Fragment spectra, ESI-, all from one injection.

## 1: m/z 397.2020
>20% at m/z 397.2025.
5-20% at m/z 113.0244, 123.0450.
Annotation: The ion is C24H29O5-. Possibly formed in the source.
Peak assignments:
- 397.2025: C24H29O5- precursor
- 123.0450: C7H7O2-
- 113.0244: C5H5O3-

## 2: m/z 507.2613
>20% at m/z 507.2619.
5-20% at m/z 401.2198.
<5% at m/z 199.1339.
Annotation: Ion C28H35N4O5-, likely [M-H]- of C28H36N4O5; structure open. Class: Carboxylic acids and derivatives.
Peak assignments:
- 507.2619: C28H35N4O5- precursor
- 401.2198: C21H29N4O4-
- 199.1339: C11H19O3-

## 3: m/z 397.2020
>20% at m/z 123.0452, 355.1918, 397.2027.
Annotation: Ion C24H29O5-, likely [M-H]- of C24H30O5; structure open.
Peak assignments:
- 397.2027: C24H29O5- precursor
- 355.1918: C22H27O4- loss of C2H2O
- 123.0452: C7H7O2-

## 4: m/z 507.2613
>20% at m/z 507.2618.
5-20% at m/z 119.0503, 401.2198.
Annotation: Ion C28H35N4O5-, likely [M-H]- of C28H36N4O5; structure open. Class: Carboxylic acids and derivatives.
Peak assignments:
- 507.2618: C28H35N4O5- precursor
- 401.2198: C21H29N4O4-
- 119.0503: C8H7O-

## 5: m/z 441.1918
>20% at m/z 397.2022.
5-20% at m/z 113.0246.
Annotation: Ion C25H29O7-, likely [M-H]- of C25H30O7; structure open. This scan alone may not settle the call.
Peak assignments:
- 397.2022: C24H29O5- loss of CO2
- 113.0246: C5H5O3-

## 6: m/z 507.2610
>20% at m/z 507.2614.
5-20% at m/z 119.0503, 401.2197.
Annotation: Ion C28H35N4O5-, likely [M-H]- of C28H36N4O5; structure open. Class: Carboxylic acids and derivatives.
Peak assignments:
- 507.2614: C28H35N4O5- precursor
- 401.2197: C21H29N4O4-
- 119.0503: C8H7O-

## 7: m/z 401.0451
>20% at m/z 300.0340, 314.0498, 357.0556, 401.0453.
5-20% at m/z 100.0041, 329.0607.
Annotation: Ion C18H13N2O7S-, likely [M-H]- of C18H14N2O7S; structure open. Class: Carboxylic acids and derivatives.
Peak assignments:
- 401.0453: C18H13N2O7S- precursor
- 357.0556: C17H13N2O5S- loss of CO2
- 329.0607: C16H13N2O4S- loss of C2O3
- 314.0498: C16H12NO4S- loss of C2HNO3
- 300.0340: C15H10NO4S-
- 100.0041: C3H2NO3-

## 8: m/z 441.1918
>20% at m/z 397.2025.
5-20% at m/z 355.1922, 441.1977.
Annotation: Ion C25H29O7-, likely [M-H]- of C25H30O7; structure open.
Peak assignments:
- 397.2025: C24H29O5- loss of CO2
- 355.1922: C22H27O4- loss of C3H2O3
Candidates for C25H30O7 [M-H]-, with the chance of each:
- Picrolichenic acid, CCCCCC1=CC(=O)C=C(OC)C12C(=O)Oc1cc(O)c(C(=O)O)c(CCCCC)c12 0.14
- Penicianstinoid C, C=C1C(C)(C(=O)O)CC2=C(C)C3(C=CC(=O)OC3(C)C)CCC2(C)C12C(=O)OC(C)C2=O 0.06
- Colensoic acid, CCCCCc1cc(OC)cc2c1C(=O)Oc1cc(O)c(C(=O)O)c(CCCCC)c1O2 0.04
- not listed 0.76
